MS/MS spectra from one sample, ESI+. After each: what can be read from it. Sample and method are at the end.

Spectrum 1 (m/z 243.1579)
243.1577; 100% [C13H23O4+ precursor]
225.1482; 12% [C13H21O3+ (H2O lost)]
207.1369; 28% [C13H19O2+ (2 H2O lost)]
189.1263; 32% [C13H17O+ (3 H2O lost)]
179.1422; 77% [C12H19O+ (CH2O2 + H2O lost)]
171.1162; 22% [C13H15+ (H8O4 lost)]
161.1319; 100% [C12H17+ (CH6O4 lost)]
137.1320; 15% [C10H17+]
135.1166; 13% [C10H15+]
123.0804; 13% [C8H11O+]
121.1008; 12% [C9H13+]
119.0852; 12% [C9H11+]
95.0855; 26% [C7H11+]
81.0700; 17% [C6H9+]
-> A weak lead: FA 13:2;O2, C13H22O4, [M+H]+. RT = 15.0 min

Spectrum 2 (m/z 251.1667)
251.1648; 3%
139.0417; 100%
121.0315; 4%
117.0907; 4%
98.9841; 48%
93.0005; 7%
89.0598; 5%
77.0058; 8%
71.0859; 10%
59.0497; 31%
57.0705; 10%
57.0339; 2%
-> Low-mass fragments fit 89.0598 C4H9O2+, 71.0859 C5H11+, 59.0497 C3H7O+, 57.0705 C4H9+. RT = 15.0 min

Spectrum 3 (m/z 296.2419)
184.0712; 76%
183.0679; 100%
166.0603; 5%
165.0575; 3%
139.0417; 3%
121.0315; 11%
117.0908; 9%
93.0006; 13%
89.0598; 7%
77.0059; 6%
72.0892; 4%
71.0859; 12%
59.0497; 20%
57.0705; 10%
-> Low-mass fragments fit 89.0598 C4H9O2+, 71.0859 C5H11+, 59.0497 C3H7O+, 57.0705 C4H9+. RT = 15.2 min

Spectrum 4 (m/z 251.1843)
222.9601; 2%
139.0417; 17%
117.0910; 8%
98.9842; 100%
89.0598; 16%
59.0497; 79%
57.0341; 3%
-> Ion formula C12H27O5+; adduct and structure open. Some main peaks are unassigned, so the spectrum may be mixed. RT = 15.2 min

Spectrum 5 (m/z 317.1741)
317.1740; 100% [C14H30NaO4S+ precursor]
246.1559; 1%
239.9694; 1%
238.2772; 1%
233.8654; 1%
229.1225; 5% [C10H22NaO2S+ (C4H8O2 lost)]
161.0237; 45%
160.0157; 11%
111.0415; 1%
-> Tentative composition C14H30NaO4S+. RT = 15.2 min

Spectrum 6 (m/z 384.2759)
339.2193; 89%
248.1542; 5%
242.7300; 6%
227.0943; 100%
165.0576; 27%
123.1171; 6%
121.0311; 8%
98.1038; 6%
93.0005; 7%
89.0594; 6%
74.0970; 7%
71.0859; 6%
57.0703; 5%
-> Precursor loses C2H7N to 339.2193. Low-mass fragments fit 123.1171 C9H15+, 89.0594 C4H9O2+, 74.0970 C4H12N+, 71.0859 C5H11+, 57.0703 C4H9+. RT = 15.2 min

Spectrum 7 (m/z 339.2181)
339.2180; 23% [C16H35O5S+ precursor]
277.1822; 8% [C14H29O3S+ (C2H6O2 lost)]
227.0938; 100% [C8H19O5S+]
183.0679; 12% [C6H15O4S+]
165.0573; 48% [C6H13O3S+]
139.0417; 10% [C4H11O3S+]
133.0851; 4%
121.0314; 22% [C4H9O2S+]
93.0005; 17% [C2H5O2S+]
89.0599; 11% [C4H9O2+]
77.0057; 5% [C2H5OS+]
71.0859; 12% [C5H11+]
62.9903; 3%
57.0704; 9% [C4H9+]
-> C16H35O5S+; most likely C16H34O5S as [M+H]+. No structure assigned. RT = 15.2 min

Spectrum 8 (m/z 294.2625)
173.1530; 12%
117.0910; 9% [C6H13O2+]
115.1113; 16% [C7H15O+]
67.0170; 6% [C4H3O+]
59.0496; 100% [C3H7O+]
57.0705; 8% [C4H9+]
-> Tentative composition C15H36NO4+. RT = 15.3 min.
Structure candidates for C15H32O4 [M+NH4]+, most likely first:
  0.17 1-[2-[2-(2-ethoxypropoxy)propoxy]propoxy]butane, CCCCOCC(C)OCC(C)OCC(C)OCC
  0.04 CCCCOC(C)COC(C)COC(C)COCC
  0.79 other

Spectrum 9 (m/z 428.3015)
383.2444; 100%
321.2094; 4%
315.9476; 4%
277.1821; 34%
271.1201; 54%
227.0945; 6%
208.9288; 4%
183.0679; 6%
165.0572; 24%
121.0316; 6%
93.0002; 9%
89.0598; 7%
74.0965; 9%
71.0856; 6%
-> Precursor loses C2H7N to 383.2444. Low-mass fragments fit 89.0598 C4H9O2+, 74.0965 C4H12N+, 71.0856 C5H11+. RT = 15.3 min

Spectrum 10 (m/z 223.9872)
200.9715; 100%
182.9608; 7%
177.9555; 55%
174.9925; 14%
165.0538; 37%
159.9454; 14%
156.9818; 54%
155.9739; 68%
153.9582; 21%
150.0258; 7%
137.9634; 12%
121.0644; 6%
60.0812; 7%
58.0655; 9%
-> Reads as inorganic or metal-containing ion. RT = 15.3 min

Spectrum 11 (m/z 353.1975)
353.1983; 11% [C16H33O6S+ precursor]
307.1918; 11% [C15H31O4S+ (CH2O2 lost)]
306.9040; 2%
277.1821; 30% [C14H29O3S+ (C2H4O3 lost)]
241.0734; 42% [C8H17O6S+]
195.0677; 100% [C7H15O4S+]
165.0572; 32% [C6H13O3S+]
139.0412; 3%
121.0315; 22% [C4H9O2S+]
103.0387; 9% [C4H7O3+]
93.0006; 14% [C2H5O2S+]
71.0858; 12% [C5H11+]
57.0703; 13% [C4H9+]
-> Tentative composition C16H33O6S+. RT = 15.4 min

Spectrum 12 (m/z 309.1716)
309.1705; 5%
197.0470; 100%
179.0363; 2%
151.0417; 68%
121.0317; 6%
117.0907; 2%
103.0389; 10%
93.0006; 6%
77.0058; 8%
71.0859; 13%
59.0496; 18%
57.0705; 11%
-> Candidate ion formulas, none certain: C14H29O5S+ (95% of fragment height); C17H26ClN2O+ (65% of fragment height). Top candidate: [M+H]+ of C14H28O5S. If C14H29O5S+: peaks explained: 197.0470 C6H13O5S+, 151.0417 C5H11O3S+, 121.0317 C4H9O2S+, 103.0389 C4H7O3+, 93.0006 C2H5O2S+, 77.0058 C2H5OS+, 71.0859 C5H11+, 59.0496 C3H7O+, 57.0705 C4H9+. RT = 15.5 min

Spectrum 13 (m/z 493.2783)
493.2792; 100% [C22H46NaO8S+ precursor]
349.1638; 83% [C14H30NaO6S+]
348.1559; 38%
324.6852; 2%
314.3505; 2%
299.1814; 85% [C14H28NaO5+]
255.1568; 3%
217.0867; 2%
183.0985; 8% [C8H16NaO3+]
167.1028; 3%
139.0728; 3%
112.8869; 2%
111.0414; 3%
100.9033; 2%
-> C22H46NaO8S+; most likely C22H46O8S as [M+Na]+. No structure assigned. RT = 15.6 min.
Structure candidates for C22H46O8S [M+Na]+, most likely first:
  0.19 CCCCOCCOCCOCCOCCOCCS(=O)CCOCCOCCCC (in silico)
  0.81 other

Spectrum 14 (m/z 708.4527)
691.4242; 17% [C32H67O13S+ (NH3 lost)]
459.2616; 8% [C20H43O9S+]
397.2229; 17%
371.2080; 8% [C16H35O7S+]
353.1974; 33% [C16H33O6S+]
309.1715; 77% [C14H29O5S+]
209.0828; 20%
165.0577; 7% [C6H13O3S+]
145.1218; 22% [C8H17O2+]
101.0961; 26% [C6H13O+]
89.0598; 100% [C4H9O2+]
83.0858; 7% [C6H11+]
57.0703; 17% [C4H9+]
55.0547; 21% [C4H7+]
-> Tentative composition C32H70NO13S+. RT = 15.6 min

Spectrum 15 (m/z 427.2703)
427.2710; 28% [C20H43O7S+ precursor]
371.2082; 39% [C16H35O7S+ (C4H8 lost)]
327.1827; 24% [C14H31O6S+]
283.1564; 11% [C12H27O5S+]
265.1456; 74% [C12H25O4S+]
209.0836; 19% [C8H17O4S+]
165.0571; 12% [C6H13O3S+]
145.1216; 15% [C8H17O2+]
137.0260; 11% [C4H9O3S+]
121.0315; 20% [C4H9O2S+]
101.0961; 18% [C6H13O+]
89.0598; 100% [C4H9O2+]
57.0704; 25% [C4H9+]
55.0548; 13% [C4H7+]
-> C20H43O7S+; most likely C20H42O7S as [M+H]+. No structure assigned. Likely class: Organooxygen compounds. RT = 15.6 min.
Structure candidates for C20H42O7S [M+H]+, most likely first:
  0.11 CCCCOCCOCCOCCS(=O)CCOCCOCCOCCCC (in silico)
  0.89 other

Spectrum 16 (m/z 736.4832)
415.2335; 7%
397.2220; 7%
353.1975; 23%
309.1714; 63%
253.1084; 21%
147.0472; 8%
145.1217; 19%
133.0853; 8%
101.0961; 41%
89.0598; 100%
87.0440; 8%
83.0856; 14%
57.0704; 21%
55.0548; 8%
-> Low-mass fragments fit 101.0961 C6H13O+, 89.0598 C4H9O2+, 87.0440 C4H7O2+, 83.0856 C6H11+, 57.0704 C4H9+, 55.0548 C4H7+. RT = 15.6 min

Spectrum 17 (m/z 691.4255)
415.2360; 9% [C18H39O8S+]
371.2096; 9% [C16H35O7S+]
353.1958; 18% [C19H29O6+]
309.1713; 54% [C14H29O5S+]
253.1092; 16% [C10H21O5S+]
209.0836; 19% [C8H17O4S+]
165.0578; 13% [C6H13O3S+]
145.1217; 12% [C8H17O2+]
121.0312; 11% [C4H9O2S+]
101.0961; 33% [C6H13O+]
89.0598; 100% [C4H9O2+]
83.0857; 9% [C6H11+]
57.0704; 30% [C4H9+]
55.0548; 18% [C4H7+]
-> Tentative composition C32H67O13S+. Another ion of the same compound would help confirm this. RT = 15.6 min

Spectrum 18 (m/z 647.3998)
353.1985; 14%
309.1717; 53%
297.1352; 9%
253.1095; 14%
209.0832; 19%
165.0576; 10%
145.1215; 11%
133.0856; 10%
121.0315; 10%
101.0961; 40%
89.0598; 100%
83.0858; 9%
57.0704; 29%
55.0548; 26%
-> Low-mass fragments fit 101.0961 C6H13O+, 89.0598 C4H9O2+, 83.0858 C6H11+, 57.0704 C4H9+, 55.0548 C4H7+. RT = 15.6 min

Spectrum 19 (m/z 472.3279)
427.2707; 100% [C20H43O7S+ (C2H7N lost)]
371.2082; 48% [C16H35O7S+]
353.1980; 12%
327.1822; 23% [C14H31O6S+]
309.1716; 17%
283.1559; 10% [C12H27O5S+]
266.1490; 9%
265.1455; 67%
209.0836; 10% [C8H17O4S+]
145.1217; 16% [C8H17O2+]
121.0314; 14% [C4H9O2S+]
101.0960; 14% [C6H13O+]
89.0598; 73% [C4H9O2+]
57.0704; 16% [C4H9+]
-> Tentative composition C22H50NO7S+. This spectrum alone may not be enough to confirm it. RT = 15.6 min

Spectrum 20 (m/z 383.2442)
383.2445; 57% [C18H39O6S+ precursor]
327.1822; 90% [C14H31O6S+ (C4H8 lost)]
309.1717; 20% [C14H29O5S+ (C4H10O lost)]
283.1561; 23% [C12H27O5S+]
271.1201; 37% [C10H23O6S+]
265.1454; 61% [C12H25O4S+]
253.1093; 13% [C10H21O5S+]
227.0936; 22% [C8H19O5S+]
209.0835; 29% [C8H17O4S+]
165.0574; 20% [C6H13O3S+]
121.0313; 21% [C4H9O2S+]
101.0961; 20% [C6H13O+]
89.0598; 100% [C4H9O2+]
57.0704; 30% [C4H9+]
-> Tentative composition C18H39O6S+. RT = 15.6 min

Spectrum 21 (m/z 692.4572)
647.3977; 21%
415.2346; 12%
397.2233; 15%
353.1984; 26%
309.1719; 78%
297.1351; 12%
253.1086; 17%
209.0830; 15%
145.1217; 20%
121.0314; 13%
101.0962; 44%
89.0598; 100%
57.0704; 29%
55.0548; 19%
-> Low-mass fragments fit 101.0962 C6H13O+, 89.0598 C4H9O2+, 57.0704 C4H9+, 55.0548 C4H7+. RT = 15.6 min

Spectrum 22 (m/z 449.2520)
449.2524; 100% [C20H42NaO7S+ precursor]
393.0827; 7%
337.0223; 8%
305.1377; 79% [C12H26NaO5S+]
304.1299; 27%
255.1550; 53% [C12H24NaO4+]
217.0855; 3%
139.0722; 2%
111.0414; 3% [C4H8NaO2+]
94.8852; 2%
74.0967; 3%
-> C20H42NaO7S+; most likely C20H42O7S as [M+Na]+. No structure assigned. RT = 15.6 min.
Structure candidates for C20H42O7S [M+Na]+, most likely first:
  0.15 CCCCOCCOCCOCCOCCS(=O)CCOCCOCCCC (in silico)
  0.85 other

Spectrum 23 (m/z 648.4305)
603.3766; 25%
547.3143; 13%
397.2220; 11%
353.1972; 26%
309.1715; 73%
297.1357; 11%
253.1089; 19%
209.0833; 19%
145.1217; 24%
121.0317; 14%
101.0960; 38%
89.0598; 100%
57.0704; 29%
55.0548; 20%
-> Precursor loses C2H7N to 603.3766. Low-mass fragments fit 89.0598 C4H9O2+, 57.0704 C4H9+, 55.0548 C4H7+. RT = 15.6 min

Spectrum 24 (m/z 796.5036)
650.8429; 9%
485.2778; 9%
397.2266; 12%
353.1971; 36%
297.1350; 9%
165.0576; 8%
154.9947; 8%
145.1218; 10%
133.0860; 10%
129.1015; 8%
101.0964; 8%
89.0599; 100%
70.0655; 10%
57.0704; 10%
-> Low-mass fragments fit 133.0860 C6H13O3+, 101.0964 C6H13O+, 89.0599 C4H9O2+, 70.0655 C4H8N+, 57.0704 C4H9+. RT = 15.6 min

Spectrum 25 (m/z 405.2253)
405.2261; 100% [C18H38NaO6S+ precursor]
261.1120; 64% [C10H22NaO4S+]
260.1042; 18%
217.0856; 17%
211.1298; 26% [C10H20NaO3+]
52.0017; 1%
50.8949; 2%
-> Tentative composition C18H38NaO6S+. RT = 15.6 min.
Structure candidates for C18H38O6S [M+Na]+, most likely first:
  0.16 CCCCOCCOCCOCCS(=O)CCOCCOCCCC (in silico)
  0.84 other

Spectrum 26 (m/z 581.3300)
581.3301; 97% [C26H54NaO10S+ precursor]
393.1901; 76% [C16H34NaO7S+]
392.1822; 39%
343.2076; 100% [C16H32NaO6+]
315.1782; 2%
299.1810; 3%
271.1503; 7%
261.1123; 7%
227.1246; 5% [C10H20NaO4+]
211.1302; 3%
199.0929; 3%
183.0985; 5% [C8H16NaO3+]
139.0725; 3%
111.0415; 5% [C4H8NaO2+]
-> C26H54NaO10S+; most likely C26H54O10S as [M+Na]+. No structure assigned. Another ion of the same compound would help confirm this. RT = 15.6 min

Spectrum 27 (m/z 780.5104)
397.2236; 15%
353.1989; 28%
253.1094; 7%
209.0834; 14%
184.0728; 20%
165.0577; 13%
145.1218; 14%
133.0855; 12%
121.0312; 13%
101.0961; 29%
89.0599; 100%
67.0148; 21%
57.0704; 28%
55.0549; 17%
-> Low-mass fragments fit 101.0961 C6H13O+, 89.0599 C4H9O2+, 57.0704 C4H9+, 55.0549 C4H7+. RT = 15.6 min

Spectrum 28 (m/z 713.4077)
713.4084; 74% [C32H66NaO13S+ precursor]
701.8215; 5%
571.6545; 5%
525.2665; 6% [C22H46NaO10S+]
481.2417; 65% [C20H42NaO9S+]
480.2346; 32%
475.2823; 7%
437.2170; 9% [C18H38NaO8S+]
431.2606; 100% [C20H40NaO8+]
387.2350; 15%
305.1398; 6%
271.1493; 6%
227.1240; 5% [C10H20NaO4+]
155.0670; 5% [C6H12NaO3+]
-> Tentative composition C32H66NaO13S+. Another ion of the same compound would help confirm this. RT = 15.7 min

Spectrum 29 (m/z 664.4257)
647.4001; 28% [C30H63O12S+ (NH3 lost)]
591.3387; 12% [C26H55O12S+ (C4H11N lost)]
397.2237; 22%
353.1976; 49% [C16H33O6S+]
309.1716; 18% [C14H29O5S+]
297.1365; 16% [C12H25O6S+]
253.1094; 21% [C10H21O5S+]
209.0831; 16% [C8H17O4S+]
145.1216; 22% [C8H17O2+]
133.0850; 13% [C6H13O3+]
101.0961; 29% [C6H13O+]
89.0598; 100% [C4H9O2+]
57.0704; 18% [C4H9+]
55.0549; 12% [C4H7+]
-> Tentative composition C30H66NO12S+. RT = 15.7 min

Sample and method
Organism or sample type: Postechiella marina
Instrument: Q Exactive Plus
Preparation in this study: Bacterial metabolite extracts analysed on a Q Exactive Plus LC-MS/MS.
Setting: Wadden Sea isolate
Material: bacterial metabolite extract
Project: microbeMASST submission MPI Bremen
MassIVE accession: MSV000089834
